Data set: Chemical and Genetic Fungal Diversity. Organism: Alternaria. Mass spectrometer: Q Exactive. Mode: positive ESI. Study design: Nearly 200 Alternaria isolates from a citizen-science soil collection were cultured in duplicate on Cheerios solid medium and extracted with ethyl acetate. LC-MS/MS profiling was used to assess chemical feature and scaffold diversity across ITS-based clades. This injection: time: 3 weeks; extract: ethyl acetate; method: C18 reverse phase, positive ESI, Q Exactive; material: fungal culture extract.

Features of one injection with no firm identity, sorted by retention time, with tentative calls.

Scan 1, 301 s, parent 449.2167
strong (>30%): 99.0804 [C6H11O+] 81.0698 [C6H9+]
medium (5-30%): 141.0909 [C8H13O2+] 95.0855 [C7H11+] 159.1015 [C8H15O3+] 123.0803 [C8H11O+] 291.1223 [C16H19O5+] 133.1011 [C10H13+] 393.0860 337.0242 169.0493 [C8H9O4+] 193.0495 [C10H9O4+] 123.0442 [C7H7O2+] 105.0698 [C8H9+] 273.1123 [C16H17O4+] 195.0287 [C9H7O5+]
weak (<5%): 57.0702 [C4H9+] 167.0341 [C8H7O4+] 83.0491 [C5H7O+] 55.0545 151.0389 245.1164 91.0542 100.0837 93.0699 67.0544 109.1012 121.1013 85.0650 115.0755 119.0855 79.0541 97.0646 59.0494 107.0855 392.0682
Best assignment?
Likely formula C24H32O8 ([M+H]+, ion C24H33O8+).

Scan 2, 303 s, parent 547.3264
strong (>30%): 385.2732 [C25H37O3+] 367.2626 [C25H35O2+]
medium (5-30%): 107.0854 [C8H11+] 135.1167 [C10H15+] 95.0855 [C7H11+] 147.1167 [C11H15+] 349.2521 [C25H33O+] 121.1011 85.0284 [C4H5O2+] 109.1011 [C8H13+] 81.0699 [C6H9+] 386.2765 149.1323 [C11H17+] 133.1011 [C10H13+] 119.0855 [C9H11+] 93.0698 [C7H9+] 215.1792 [C16H23+] 231.1379 [C15H19O2+] 201.1636 [C15H21+] 161.1323 [C12H17+] 151.0742 [C9H11O2+] 159.1166 [C12H15+] 163.1479 [C12H19+] 105.0699 [C8H9+] 339.2672 [C24H35O+] 123.1167 [C9H15+] 203.1793 [C15H23+] 185.1322 [C14H17+] 70.0652 145.1012 [C11H13+] 213.1276 [C15H17O+] 173.1324 [C13H17+] 199.1478 [C15H19+] 337.2523 [C24H33O+] 157.1010 [C12H13+] 201.1274 [C14H17O+]
Annotation?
Likely formula C31H46O8 ([M+H]+, ion C31H47O8+).

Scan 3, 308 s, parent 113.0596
strong (>30%): 113.0595 [precursor] 69.0335 [C4H5O+ (C2H4O lost)]
medium (5-30%): 96.0806 70.0287
weak (<5%): 70.0651 79.0541 96.0078 69.0698 [C5H9+ (CO2 lost)] 67.0542 [C5H7+ (CH2O2 lost)] 68.0495 71.0491 [C4H7O+ (C2H2O lost)] 95.0489 70.0368 97.0647 53.0025 72.0808 86.0598 85.0645 95.0853 97.0282 96.0442
Annotation?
[M+H-H2O]+ of C6H10O3; best candidate, uncertain: (Hydroxyethyl)methacrylate, C=C(C)C(=O)OCCO.
Ranked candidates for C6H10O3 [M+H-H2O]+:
  (Hydroxyethyl)methacrylate, C=C(C)C(=O)OCCO: 67%
  other: 33%

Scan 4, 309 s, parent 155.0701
strong (>30%): 155.0700 [precursor]
medium (5-30%): 137.0232 127.0388 [C6H7O3+ (C2H4 lost)] 137.0595 [C8H9O2+ (H2O lost)] 109.0646 [C7H9O+ (CH2O2 lost)] 81.0698 [C6H9+ (C2H2O3 lost)] 113.9635 95.0490 [C6H7O+ (C2H4O2 lost)] 109.0282 [C6H5O2+ (C2H6O lost)] 58.0653 131.9741 114.0912 67.0543 [C5H7+ (C3H4O3 lost)]
weak (<5%): 72.9370 109.1011 95.0854 113.0595 [C6H9O2+ (C2H2O lost)] 79.0542 [C6H7+ (C2H4O3 lost)] 128.1068 111.0438 [C6H7O2+ (C2H4O lost)] 71.0491 [C4H7O+ (C4H4O2 lost)] 90.9476 86.0964 69.0699 [C5H9+ (C3H2O3 lost)] 138.0270 91.0541 [C7H7+ (CH2O2 + H2O lost)] 57.0701 [C4H9+ (C4H2O3 lost)] 113.0346 127.0741 136.0391 97.0647 [C6H9O+ (C2H2O2 lost)] 83.0489 [C5H7O+ (C3H4O2 lost)] 137.0961 111.0802 [C7H11O+ (CO2 lost)] 55.0545 [C4H7+] 93.0697 [C7H9+ (CH2O3 lost)]
Identity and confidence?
Likely formula C8H10O3 ([M+H]+, ion C8H11O3+).

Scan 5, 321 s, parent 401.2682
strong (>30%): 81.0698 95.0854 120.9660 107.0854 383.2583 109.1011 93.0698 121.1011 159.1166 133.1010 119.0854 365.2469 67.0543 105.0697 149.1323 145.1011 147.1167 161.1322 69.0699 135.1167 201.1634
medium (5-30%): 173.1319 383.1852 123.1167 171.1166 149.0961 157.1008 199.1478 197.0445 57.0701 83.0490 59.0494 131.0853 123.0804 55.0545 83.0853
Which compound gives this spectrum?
Mass differences fit H2O to 383.2583, 2 H2O to 365.2469. Low-mass fragments fit 173.1319 C13H17+, 171.1166 C13H15+, 161.1322 C12H17+, 159.1166 C12H15+, 157.1008 C12H13+, 149.1323 C11H17+, 149.0961 C10H13O+, 147.1167 C11H15+, 145.1011 C11H13+, 135.1167 C10H15+, 133.1010 C10H13+, 131.0853 C10H11+, 123.1167 C9H15+, 123.0804 C8H11O+, 119.0854 C9H11+, 109.1011 C8H13+, 107.0854 C8H11+, 105.0697 C8H9+, 95.0854 C7H11+, 93.0698 C7H9+, 83.0853 C6H11+, 83.0490 C5H7O+, 81.0698 C6H9+, 69.0699 C5H9+, 67.0543 C5H7+, 59.0494 C3H7O+, 57.0701 C4H9+, 55.0545 C4H7+.

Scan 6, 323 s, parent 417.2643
strong (>30%): 119.0854 [C9H11+] 161.1323 [C12H17+] 121.1010 93.0698 [C7H9+] 81.0699 [C6H9+] 95.0854 [C7H11+] 271.2055 [C19H27O+] 107.0855 [C8H11+] 109.1011 [C8H13+] 233.1165 [C14H17O3+] 399.2528 [C25H35O4+ (H2O lost)] 120.0889 417.2591 [precursor] 381.2437 111.0803 [C7H11O+] 120.0654 159.1165 [C12H15+] 105.0698 [C8H9+] 133.1010 [C10H13+] 147.1168 [C11H15+] 355.1892 [C22H27O4+ (C3H10O lost)] 145.1010 [C11H13+]
medium (5-30%): 85.0648 [C5H9O+] 157.1002 [C12H13+] 135.1167 [C10H15+] 173.1324 [C13H17+] 113.0960 [C7H13O+] 102.0548 109.0648 [C7H9O+] 197.1322 [C15H17+] 225.1605 171.1165 [C13H15+] 67.0542 [C5H7+] 134.0960 69.0698 [C5H9+] 213.1273 [C15H17O+]
Identity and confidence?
Ion formula probably C25H37O5+. This scan alone may not settle the call.

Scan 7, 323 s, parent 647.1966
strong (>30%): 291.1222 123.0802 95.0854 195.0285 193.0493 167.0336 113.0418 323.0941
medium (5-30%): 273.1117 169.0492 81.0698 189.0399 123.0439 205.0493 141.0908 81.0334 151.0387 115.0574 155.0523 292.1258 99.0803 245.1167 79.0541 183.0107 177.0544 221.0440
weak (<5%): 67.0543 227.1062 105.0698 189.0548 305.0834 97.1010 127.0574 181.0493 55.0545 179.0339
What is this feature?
Low-mass fragments fit 169.0492 C8H9O4+, 141.0908 C8H13O2+, 123.0802 C8H11O+, 123.0439 C7H7O2+, 99.0803 C6H11O+, 95.0854 C7H11+, 81.0698 C6H9+, 81.0334 C5H5O+, 79.0541 C6H7+.

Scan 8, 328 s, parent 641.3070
strong (>30%): 351.1922 [C21H28NaO3+] 313.1039 [C16H18NaO5+] 641.3067 [precursor]
medium (5-30%): 352.1955 163.0363 [C7H8NaO3+] 314.1073
weak (<5%): 354.1306 392.2205
What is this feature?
Likely formula C37H46O8 ([M+Na]+, ion C37H46NaO8+).

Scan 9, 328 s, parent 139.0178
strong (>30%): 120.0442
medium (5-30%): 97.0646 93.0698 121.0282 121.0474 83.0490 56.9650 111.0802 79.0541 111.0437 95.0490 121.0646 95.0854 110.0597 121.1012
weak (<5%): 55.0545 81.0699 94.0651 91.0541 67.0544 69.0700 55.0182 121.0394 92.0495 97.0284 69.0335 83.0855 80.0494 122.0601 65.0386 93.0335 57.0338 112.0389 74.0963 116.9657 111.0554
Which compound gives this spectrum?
Reads as calcium adduct ion (CaC4H7N2O+). This scan alone may not settle the call.

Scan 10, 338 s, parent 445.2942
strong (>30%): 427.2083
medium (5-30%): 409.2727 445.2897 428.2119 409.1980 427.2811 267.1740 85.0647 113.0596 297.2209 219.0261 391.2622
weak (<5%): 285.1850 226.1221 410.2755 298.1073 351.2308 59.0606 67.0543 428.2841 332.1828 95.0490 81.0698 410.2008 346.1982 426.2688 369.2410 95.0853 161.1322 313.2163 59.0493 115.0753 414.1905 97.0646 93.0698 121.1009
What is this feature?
Likely formula C27H40O5 ([M+H]+, ion C27H41O5+). Much of the strong signal is not assigned to this ion.

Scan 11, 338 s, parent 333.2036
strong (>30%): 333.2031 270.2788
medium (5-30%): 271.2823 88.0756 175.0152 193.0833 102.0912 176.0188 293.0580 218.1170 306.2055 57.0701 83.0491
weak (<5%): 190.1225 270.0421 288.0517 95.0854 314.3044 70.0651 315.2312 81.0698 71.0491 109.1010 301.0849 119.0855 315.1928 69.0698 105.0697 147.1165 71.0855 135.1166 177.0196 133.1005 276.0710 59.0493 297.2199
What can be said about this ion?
Ion formula C18H30NaO4+; adduct and structure open. This ion alone may not settle the call.

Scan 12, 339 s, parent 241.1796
strong (>30%): 181.1585 [C12H21O+ (C2H4O2 lost)] 57.0701 [C4H9+] 199.1156 125.0960 [C8H13O+] 85.0647 [C5H9O+] 241.1763
medium (5-30%): 59.0493 [C3H7O+] 115.0752 [C6H11O2+] 83.0854 [C6H11+] 200.1175 198.1124 97.1011 [C7H13+] 157.1220 [C9H17O2+ (C5H8O lost)] 205.1219 55.0545 [C4H7+] 154.0944 107.0854 [C8H11+] 200.2370 182.1617 125.0596 [C7H9O2+] 81.0698 [C6H9+] 151.1479 [C11H19+ (C3H6O3 lost)] 95.0854 [C7H11+] 111.0804 [C7H11O+] 83.0490 [C5H7O+]
weak (<5%): 121.0646 [C8H9O+] 182.0895 121.1012 69.0699 [C5H9+] 93.0697 163.1476 223.1311 71.0856 137.1324 153.0907 109.1010
Best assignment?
Likely formula C14H24O3 ([M+H]+, ion C14H25O3+).

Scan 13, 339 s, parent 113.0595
strong (>30%): 113.0595 [precursor] 69.0335 [C4H5O+ (C2H4O lost)]
medium (5-30%): 70.0287 96.0806
weak (<5%): 70.0651 96.0079 79.0541 68.0494 69.0698 [C5H9+ (CO2 lost)] 67.0543 [C5H7+ (CH2O2 lost)] 95.0490 71.0491 97.0647 70.0368 86.0600 53.0026 72.0806 95.0238 95.0853 85.0647 96.0443 57.0337 58.0653 55.0545
Identity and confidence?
[M+H-H2O]+ of C6H10O3; best candidate, uncertain: (Hydroxyethyl)methacrylate, C=C(C)C(=O)OCCO.
Ranked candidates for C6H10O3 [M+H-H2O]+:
  (Hydroxyethyl)methacrylate, C=C(C)C(=O)OCCO: 67%
  other: 33%

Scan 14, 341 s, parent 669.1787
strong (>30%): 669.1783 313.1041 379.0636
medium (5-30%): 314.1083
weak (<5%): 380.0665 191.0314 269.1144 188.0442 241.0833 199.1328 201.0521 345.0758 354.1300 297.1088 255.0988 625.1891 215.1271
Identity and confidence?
Tentative formulas, best first: C26H38O18P+ (score 0.25, explains 100%).

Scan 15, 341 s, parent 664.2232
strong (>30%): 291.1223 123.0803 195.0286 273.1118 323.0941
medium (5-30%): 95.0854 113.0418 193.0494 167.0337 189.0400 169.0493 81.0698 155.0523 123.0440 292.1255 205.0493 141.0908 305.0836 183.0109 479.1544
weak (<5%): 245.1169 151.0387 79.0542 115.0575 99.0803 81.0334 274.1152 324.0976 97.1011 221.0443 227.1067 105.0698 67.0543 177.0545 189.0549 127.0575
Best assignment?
Low-mass fragments fit 169.0493 C8H9O4+, 141.0908 C8H13O2+, 123.0803 C8H11O+, 123.0440 C7H7O2+, 95.0854 C7H11+, 81.0698 C6H9+.

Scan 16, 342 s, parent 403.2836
strong (>30%): 95.0854 [C7H11+] 121.1010 81.0698 [C6H9+] 107.0854 [C8H11+] 93.0698 [C7H9+] 109.1011 [C8H13+] 385.2732 [C25H37O3+ (H2O lost)] 135.1167 [C10H15+] 119.0854 [C9H11+] 367.2625 [C25H35O2+ (2 H2O lost)] 403.2857 [precursor] 147.1166 [C11H15+] 133.1011 [C10H13+] 159.1166 [C12H15+] 145.1009 [C11H13+] 149.1322 [C11H17+] 105.0698 [C8H9+] 161.1323 [C12H17+] 123.0803 [C8H11O+] 123.1166 [C9H15+]
medium (5-30%): 386.1961 201.1634 [C15H21+] 215.1790 [C16H23+] 173.1322 [C13H17+] 151.0752 [C9H11O2+] 69.0699 [C5H9+] 356.2663 157.1009 [C12H13+] 67.0543 [C5H7+] 201.1274 [C14H17O+] 349.2521 [C25H33O+ (3 H2O lost)] 185.1322 [C14H17+] 171.1164 [C13H15+] 149.0957 [C10H13O+] 163.1478 [C12H19+] 83.0491 [C5H7O+]
Which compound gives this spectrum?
[M+H]+ of C25H38O4; best candidate, uncertain: terpestacin, CC1=CCC2(C)C(=O)C(O)=C(C(C)CO)C2CC=C(C)C(O)CCC(C)=CCC1.
Ranked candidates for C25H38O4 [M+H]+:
  terpestacin, CC1=CCC2(C)C(=O)C(O)=C(C(C)CO)C2CC=C(C)C(O)CCC(C)=CCC1: 51%
  other: 49%
